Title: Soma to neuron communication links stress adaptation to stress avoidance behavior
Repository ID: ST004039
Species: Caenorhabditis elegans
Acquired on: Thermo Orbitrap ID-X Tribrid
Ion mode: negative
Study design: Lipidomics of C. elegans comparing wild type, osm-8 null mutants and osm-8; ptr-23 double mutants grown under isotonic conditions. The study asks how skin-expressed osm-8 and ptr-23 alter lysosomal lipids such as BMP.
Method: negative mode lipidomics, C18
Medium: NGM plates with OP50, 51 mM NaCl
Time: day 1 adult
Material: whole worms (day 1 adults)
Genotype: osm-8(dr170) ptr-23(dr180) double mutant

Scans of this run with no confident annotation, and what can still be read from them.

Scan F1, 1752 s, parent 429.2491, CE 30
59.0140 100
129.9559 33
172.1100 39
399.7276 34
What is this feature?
Ion formula probably C22H37O8-. This scan alone may not settle the call. Estimated probability 0.85. The spectrum may be mixed.
Annotated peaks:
- m/z 59.0140 C2H3O2-

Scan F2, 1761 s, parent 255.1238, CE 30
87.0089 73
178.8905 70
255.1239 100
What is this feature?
Ion formula C13H19O5-; adduct and structure open. This scan alone may not settle the call. Estimated probability 0.94. The spectrum may be mixed.
Annotated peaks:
- m/z 87.0089 C3H3O3-
- m/z 255.1239 C13H19O5- precursor

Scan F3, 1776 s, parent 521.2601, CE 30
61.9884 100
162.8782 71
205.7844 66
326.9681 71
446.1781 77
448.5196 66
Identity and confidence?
Ion formula probably C24H41O12-. Another ion of the same compound would help confirm this. Much of the strong signal is not assigned to this ion. The spectrum may be mixed.

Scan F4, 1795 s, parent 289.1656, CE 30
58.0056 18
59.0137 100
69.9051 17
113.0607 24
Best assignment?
Ion C14H25O6-, likely [M-H]- of C14H26O6; structure open. Estimated probability 0.76. The spectrum may be mixed.
Annotated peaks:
- m/z 59.0137 C2H3O2-
- m/z 113.0607 C6H9O2-
